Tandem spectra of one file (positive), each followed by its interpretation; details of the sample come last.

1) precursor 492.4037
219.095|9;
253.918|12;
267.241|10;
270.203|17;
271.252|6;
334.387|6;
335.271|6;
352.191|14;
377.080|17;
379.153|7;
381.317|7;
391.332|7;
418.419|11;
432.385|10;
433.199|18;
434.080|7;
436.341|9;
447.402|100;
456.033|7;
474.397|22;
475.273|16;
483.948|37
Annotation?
Unassigned. Retention 87.9 min.

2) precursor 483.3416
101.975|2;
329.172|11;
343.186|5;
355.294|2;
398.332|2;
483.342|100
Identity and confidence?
Unknown. Retention 84.9 min.

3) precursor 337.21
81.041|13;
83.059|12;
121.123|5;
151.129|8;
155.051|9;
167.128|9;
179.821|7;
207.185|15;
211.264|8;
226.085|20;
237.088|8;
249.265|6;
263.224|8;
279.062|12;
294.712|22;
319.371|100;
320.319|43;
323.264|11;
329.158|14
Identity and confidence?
Low-mass fragments fit 167.128 C8H15N4+, 83.059 C4H7N2+. Retention 78.9 min.

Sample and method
Source: Homo sapiens
MS platform: LTQ Orbitrap Velos
Preparation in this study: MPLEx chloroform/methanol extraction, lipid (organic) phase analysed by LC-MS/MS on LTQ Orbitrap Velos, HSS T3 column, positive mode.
This injection: treatment: mock infection; material: primary human microvascular endothelial cells; time: 12 h; method: lipidomics, positive mode, HSS T3 column, LTQ Orbitrap Velos; extract: MPLEx chloroform phase (lipids)
Project: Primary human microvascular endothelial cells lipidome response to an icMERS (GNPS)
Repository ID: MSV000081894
